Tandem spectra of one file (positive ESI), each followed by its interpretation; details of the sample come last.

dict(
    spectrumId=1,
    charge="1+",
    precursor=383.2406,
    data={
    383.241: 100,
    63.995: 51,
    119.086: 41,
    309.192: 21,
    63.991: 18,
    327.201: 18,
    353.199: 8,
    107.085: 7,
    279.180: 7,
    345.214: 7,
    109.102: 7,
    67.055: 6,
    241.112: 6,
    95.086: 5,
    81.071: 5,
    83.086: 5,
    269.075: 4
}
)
Low-mass fragments fit 119.086 C9H11+, 109.102 C8H13+, 107.085 C8H11+, 95.086 C7H11+, 83.086 C6H11+. RT = 291 s

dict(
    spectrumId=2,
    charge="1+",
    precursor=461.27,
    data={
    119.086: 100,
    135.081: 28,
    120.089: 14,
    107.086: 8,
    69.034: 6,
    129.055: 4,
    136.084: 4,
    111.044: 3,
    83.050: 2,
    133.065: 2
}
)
Low-mass fragments fit 135.081 C9H11O+, 119.086 C9H11+, 107.086 C8H11+, 69.034 C4H5O+. RT = 291 s

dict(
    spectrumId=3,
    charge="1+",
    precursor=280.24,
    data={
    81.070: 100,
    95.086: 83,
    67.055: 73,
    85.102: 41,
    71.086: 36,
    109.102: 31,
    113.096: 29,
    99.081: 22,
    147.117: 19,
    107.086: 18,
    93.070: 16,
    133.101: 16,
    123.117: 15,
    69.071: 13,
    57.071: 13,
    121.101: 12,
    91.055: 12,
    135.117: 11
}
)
Low-mass fragments fit 147.117 C11H15+, 135.117 C10H15+, 133.101 C10H13+, 123.117 C9H15+, 113.096 C7H13O+, 109.102 C8H13+, 107.086 C8H11+, 99.081 C6H11O+, 95.086 C7H11+, 93.070 C7H9+, 91.055 C7H7+, 85.102 C6H13+, 81.070 C6H9+. RT = 291 s

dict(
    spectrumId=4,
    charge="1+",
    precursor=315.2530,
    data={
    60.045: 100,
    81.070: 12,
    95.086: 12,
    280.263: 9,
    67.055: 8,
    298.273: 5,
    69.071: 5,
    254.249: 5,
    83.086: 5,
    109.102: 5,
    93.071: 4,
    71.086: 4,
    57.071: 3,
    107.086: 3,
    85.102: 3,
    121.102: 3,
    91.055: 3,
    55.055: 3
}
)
Low-mass fragments fit 95.086 C7H11+, 81.070 C6H9+. RT = 291 s

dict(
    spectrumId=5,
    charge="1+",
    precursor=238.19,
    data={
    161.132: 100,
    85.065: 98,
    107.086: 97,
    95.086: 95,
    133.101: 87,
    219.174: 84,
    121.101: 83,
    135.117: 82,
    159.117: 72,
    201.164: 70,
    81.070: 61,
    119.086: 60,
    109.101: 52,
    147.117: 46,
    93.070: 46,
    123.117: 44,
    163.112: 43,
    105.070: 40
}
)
Low-mass fragments fit 163.112 C11H15O+, 161.132 C12H17+, 147.117 C11H15+, 135.117 C10H15+, 133.101 C10H13+, 123.117 C9H15+, 119.086 C9H11+, 109.101 C8H13+, 107.086 C8H11+, 105.070 C8H9+, 95.086 C7H11+, 93.070 C7H9+, 85.065 C5H9O+, 81.070 C6H9+. RT = 293 s

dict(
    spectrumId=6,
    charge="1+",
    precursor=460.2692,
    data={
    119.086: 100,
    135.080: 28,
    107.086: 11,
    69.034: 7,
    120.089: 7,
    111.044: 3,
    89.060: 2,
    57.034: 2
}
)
Low-mass fragments fit 135.080 C9H11O+, 119.086 C9H11+, 107.086 C8H11+, 69.034 C4H5O+. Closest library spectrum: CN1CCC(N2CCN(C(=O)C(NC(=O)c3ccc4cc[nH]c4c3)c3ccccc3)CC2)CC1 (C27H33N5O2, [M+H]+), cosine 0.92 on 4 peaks; too weak to name it. RT = 294 s

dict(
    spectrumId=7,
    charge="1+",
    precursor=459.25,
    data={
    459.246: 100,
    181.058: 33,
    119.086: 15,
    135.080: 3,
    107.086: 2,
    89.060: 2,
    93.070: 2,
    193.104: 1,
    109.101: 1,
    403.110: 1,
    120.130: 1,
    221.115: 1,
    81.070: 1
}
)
Low-mass fragments fit 119.086 C9H11+, 107.086 C8H11+. RT = 295 s

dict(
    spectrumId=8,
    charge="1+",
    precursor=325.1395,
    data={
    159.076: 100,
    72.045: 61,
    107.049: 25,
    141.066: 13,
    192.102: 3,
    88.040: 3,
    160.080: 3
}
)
Low-mass fragments fit 159.076 C6H11N2O3+, 141.066 C6H9N2O2+, 107.049 C7H7O+, 72.045 C3H6NO+. RT = 295 s

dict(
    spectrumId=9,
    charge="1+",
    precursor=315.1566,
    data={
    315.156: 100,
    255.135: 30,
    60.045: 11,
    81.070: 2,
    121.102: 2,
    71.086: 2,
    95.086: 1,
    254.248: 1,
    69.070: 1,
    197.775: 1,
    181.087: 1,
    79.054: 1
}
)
Low-mass fragments fit 95.086 C7H11+, 81.070 C6H9+, 71.086 C5H11+. RT = 295 s

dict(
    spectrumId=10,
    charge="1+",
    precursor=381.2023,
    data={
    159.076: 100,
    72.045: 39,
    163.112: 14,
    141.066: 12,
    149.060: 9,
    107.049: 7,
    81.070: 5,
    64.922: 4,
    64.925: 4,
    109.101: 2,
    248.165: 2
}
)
Low-mass fragments fit 163.112 C11H15O+, 159.076 C6H11N2O3+, 141.066 C6H9N2O2+, 107.049 C7H7O+, 72.045 C3H6NO+. RT = 295 s

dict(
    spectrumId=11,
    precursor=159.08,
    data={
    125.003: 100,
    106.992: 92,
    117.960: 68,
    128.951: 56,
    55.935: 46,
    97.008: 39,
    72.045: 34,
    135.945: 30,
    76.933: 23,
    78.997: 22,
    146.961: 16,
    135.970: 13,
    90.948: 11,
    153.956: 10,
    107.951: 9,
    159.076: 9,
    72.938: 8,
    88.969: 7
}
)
No confident match or formula. RT = 295 s

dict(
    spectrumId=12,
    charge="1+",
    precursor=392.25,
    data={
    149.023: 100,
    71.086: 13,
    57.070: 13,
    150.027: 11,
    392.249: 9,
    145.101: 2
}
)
Low-mass fragments fit 149.023 C8H5O3+, 71.086 C5H11+, 57.070 C4H9+. Commonly read as 149.023 (phthalate), though other structures fit. RT = 296 s

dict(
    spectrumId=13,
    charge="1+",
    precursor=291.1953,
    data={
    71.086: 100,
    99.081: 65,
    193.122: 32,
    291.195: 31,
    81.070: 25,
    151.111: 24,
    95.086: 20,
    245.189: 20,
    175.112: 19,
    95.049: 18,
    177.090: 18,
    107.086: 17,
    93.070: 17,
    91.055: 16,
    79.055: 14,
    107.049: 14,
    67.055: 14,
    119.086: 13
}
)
Low-mass fragments fit 119.086 C9H11+, 107.086 C8H11+, 107.049 C7H7O+, 99.081 C6H11O+, 95.086 C7H11+, 95.049 C6H7O+, 93.070 C7H9+, 91.055 C7H7+, 81.070 C6H9+, 79.055 C6H7+, 71.086 C5H11+, 67.055 C5H7+. Commonly read as 91.055 (benzyl or tropylium), though other structures fit. RT = 296 s

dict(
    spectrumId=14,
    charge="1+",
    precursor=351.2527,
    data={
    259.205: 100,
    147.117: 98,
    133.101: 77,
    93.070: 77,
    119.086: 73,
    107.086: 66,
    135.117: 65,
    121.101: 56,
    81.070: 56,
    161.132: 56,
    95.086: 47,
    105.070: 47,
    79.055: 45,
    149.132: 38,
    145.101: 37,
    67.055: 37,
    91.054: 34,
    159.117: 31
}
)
Low-mass fragments fit 159.117 C12H15+, 149.132 C11H17+, 147.117 C11H15+, 135.117 C10H15+, 133.101 C10H13+, 119.086 C9H11+, 107.086 C8H11+, 105.070 C8H9+, 95.086 C7H11+, 93.070 C7H9+, 91.054 C7H7+, 81.070 C6H9+, 79.055 C6H7+, 67.055 C5H7+. Commonly read as 91.054 (benzyl or tropylium), though other structures fit. RT = 296 s

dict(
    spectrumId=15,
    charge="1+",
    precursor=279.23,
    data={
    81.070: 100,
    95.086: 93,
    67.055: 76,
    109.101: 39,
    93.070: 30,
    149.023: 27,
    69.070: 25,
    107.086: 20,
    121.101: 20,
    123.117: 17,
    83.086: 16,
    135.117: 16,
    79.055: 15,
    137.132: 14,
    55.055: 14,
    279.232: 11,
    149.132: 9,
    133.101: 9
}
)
Low-mass fragments fit 149.132 C11H17+, 135.117 C10H15+, 133.101 C10H13+, 123.117 C9H15+, 83.086 C6H11+, 79.055 C6H7+, 69.070 C5H9+, 67.055 C5H7+. RT = 296 s

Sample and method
Organism or sample type: Euphorbiaceae
Instrument: Q-Exactive Plus
Preparation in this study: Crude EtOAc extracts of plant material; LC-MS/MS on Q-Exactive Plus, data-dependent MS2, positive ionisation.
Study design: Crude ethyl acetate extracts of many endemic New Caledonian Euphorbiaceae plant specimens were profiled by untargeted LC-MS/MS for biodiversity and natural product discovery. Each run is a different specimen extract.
Extract: ethyl acetate
Material: plant crude extract
Method: Q-Exactive Plus, ddMS2, positive mode
Setting: New Caledonia
Project: New Caledonian Euphorbiaceae part2
Accession: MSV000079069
